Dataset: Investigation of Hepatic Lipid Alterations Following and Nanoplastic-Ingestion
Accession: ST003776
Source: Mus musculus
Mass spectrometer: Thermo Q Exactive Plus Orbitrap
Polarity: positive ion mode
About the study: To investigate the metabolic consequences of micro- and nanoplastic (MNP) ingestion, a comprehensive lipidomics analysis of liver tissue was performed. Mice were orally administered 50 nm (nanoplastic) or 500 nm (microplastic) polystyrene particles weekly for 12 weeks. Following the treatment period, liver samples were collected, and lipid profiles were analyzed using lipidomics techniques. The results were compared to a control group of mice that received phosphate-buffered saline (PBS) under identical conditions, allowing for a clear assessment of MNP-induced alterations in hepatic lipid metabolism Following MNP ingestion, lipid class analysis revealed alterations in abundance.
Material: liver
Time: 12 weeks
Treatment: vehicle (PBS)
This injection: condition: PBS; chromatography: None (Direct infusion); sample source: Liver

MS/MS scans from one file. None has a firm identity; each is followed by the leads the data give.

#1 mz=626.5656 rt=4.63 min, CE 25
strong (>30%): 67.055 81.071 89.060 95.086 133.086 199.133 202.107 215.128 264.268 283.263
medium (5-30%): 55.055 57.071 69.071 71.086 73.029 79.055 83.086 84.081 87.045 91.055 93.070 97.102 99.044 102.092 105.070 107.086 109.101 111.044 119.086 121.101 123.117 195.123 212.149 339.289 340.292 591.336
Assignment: Small ions: 95.086 C7H11+, 89.060 C4H9O2+, 81.071 C6H9+.

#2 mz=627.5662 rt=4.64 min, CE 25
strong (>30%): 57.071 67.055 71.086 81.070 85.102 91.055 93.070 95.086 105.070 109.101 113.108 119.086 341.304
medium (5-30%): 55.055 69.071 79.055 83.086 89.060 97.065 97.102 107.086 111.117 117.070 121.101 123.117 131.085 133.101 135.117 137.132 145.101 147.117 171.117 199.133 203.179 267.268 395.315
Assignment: Small ions: 95.086 C7H11+, 81.070 C6H9+, 57.071 C4H9+.

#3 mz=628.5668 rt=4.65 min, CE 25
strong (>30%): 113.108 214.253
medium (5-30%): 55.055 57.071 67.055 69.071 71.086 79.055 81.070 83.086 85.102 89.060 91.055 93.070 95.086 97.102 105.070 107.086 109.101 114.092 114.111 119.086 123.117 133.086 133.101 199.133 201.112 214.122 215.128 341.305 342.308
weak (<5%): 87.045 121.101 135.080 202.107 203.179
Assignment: Small ions: 95.086 C7H11+, 71.086 C5H11+, 57.071 C4H9+.

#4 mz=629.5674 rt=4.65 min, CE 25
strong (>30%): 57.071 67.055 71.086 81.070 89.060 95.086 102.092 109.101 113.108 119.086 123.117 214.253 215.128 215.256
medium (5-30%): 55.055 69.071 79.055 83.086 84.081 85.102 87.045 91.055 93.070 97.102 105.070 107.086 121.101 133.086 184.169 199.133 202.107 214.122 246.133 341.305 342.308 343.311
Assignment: Small ions: 102.092 C5H12NO+, 95.086 C7H11+, 81.070 C6H9+.

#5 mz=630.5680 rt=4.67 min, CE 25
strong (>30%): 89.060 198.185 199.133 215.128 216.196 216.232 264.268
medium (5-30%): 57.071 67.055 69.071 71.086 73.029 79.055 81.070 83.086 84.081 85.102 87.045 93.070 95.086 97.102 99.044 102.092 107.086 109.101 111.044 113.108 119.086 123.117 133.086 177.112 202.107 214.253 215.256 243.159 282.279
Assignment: Ion formula probably C37H76NO6+. Another ion of the same compound would help confirm this.

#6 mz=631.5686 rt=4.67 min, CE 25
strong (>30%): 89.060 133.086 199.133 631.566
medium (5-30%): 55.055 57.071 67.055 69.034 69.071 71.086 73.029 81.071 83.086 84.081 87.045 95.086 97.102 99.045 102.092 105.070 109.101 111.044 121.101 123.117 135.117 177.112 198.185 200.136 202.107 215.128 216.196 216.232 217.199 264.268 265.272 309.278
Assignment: Small ions: 89.060 C4H9O2+, 87.045 C4H7O2+, 81.071 C6H9+.

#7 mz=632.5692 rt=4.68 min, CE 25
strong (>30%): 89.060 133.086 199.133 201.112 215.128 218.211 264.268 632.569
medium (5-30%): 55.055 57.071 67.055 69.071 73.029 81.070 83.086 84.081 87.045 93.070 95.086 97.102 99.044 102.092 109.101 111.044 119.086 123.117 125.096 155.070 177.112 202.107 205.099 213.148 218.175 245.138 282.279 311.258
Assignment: Small ions: 89.060 C4H9O2+, 87.045 C4H7O2+, 81.070 C6H9+.

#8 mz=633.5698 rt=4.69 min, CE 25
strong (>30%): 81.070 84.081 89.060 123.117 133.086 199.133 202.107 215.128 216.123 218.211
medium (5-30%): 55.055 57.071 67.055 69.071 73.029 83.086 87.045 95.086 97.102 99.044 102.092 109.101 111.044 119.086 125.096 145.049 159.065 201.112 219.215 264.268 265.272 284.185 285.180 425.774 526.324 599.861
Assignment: Small ions: 89.060 C4H9O2+, 84.081 C5H10N+, 81.070 C6H9+.

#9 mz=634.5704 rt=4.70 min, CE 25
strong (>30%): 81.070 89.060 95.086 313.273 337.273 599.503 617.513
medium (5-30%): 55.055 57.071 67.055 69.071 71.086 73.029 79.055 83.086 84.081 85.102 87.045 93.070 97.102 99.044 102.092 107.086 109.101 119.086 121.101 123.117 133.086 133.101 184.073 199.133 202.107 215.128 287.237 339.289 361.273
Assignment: Small ions: 95.086 C7H11+, 89.060 C4H9O2+, 81.070 C6H9+.

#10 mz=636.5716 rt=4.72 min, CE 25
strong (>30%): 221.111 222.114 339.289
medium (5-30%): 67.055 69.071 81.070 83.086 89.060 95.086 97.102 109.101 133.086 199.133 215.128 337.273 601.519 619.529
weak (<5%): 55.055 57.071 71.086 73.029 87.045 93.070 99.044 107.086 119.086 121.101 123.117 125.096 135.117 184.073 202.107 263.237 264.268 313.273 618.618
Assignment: Small ions: 95.086 C7H11+, 89.060 C4H9O2+, 81.070 C6H9+.

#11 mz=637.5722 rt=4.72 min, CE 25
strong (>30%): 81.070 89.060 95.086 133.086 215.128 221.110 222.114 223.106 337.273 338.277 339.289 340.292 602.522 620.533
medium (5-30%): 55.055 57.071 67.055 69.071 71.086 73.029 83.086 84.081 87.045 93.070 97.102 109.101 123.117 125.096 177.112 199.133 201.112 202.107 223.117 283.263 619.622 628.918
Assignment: Small ions: 95.086 C7H11+, 89.060 C4H9O2+, 81.070 C6H9+.

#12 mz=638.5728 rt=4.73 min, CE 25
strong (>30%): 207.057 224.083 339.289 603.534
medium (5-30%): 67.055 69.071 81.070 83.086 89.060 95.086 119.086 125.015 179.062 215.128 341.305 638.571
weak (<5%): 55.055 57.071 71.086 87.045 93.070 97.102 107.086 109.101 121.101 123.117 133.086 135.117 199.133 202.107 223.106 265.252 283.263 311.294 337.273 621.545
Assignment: Assigned ions: 95.086 C7H11+, 83.086 C6H11+, 81.070 C6H9+, 67.055 C5H7+. Ion formula probably C39H76NO5+.

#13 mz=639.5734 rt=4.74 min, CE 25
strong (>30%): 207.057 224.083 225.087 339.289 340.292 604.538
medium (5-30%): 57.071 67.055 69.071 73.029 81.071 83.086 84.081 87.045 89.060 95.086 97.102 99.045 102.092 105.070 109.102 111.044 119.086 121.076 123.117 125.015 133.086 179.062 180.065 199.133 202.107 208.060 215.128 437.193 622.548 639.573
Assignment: Small ions: 89.060 C4H9O2+, 83.086 C6H11+, 81.071 C6H9+.

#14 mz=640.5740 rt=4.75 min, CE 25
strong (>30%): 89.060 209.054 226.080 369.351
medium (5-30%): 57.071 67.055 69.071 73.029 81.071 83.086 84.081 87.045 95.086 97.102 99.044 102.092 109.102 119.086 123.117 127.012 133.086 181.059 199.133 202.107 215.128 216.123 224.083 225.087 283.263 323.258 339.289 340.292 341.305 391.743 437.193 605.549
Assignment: Small ions: 89.060 C4H9O2+, 84.081 C5H10N+, 81.071 C6H9+.

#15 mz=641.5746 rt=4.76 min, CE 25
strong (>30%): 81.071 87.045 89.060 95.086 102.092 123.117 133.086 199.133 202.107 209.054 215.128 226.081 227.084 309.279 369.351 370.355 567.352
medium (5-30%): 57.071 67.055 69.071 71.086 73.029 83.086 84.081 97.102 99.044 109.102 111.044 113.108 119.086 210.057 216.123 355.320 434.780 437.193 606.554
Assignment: Small ions: 95.086 C7H11+, 89.060 C4H9O2+, 81.071 C6H9+.

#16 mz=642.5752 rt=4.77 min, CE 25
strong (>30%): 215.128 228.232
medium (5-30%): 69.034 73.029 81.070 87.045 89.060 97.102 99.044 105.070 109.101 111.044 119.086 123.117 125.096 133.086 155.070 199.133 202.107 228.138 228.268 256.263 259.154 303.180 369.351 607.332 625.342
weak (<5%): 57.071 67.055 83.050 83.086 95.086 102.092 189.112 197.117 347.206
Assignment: Small ions: 99.044 C5H7O2+, 89.060 C4H9O2+, 87.045 C4H7O2+.
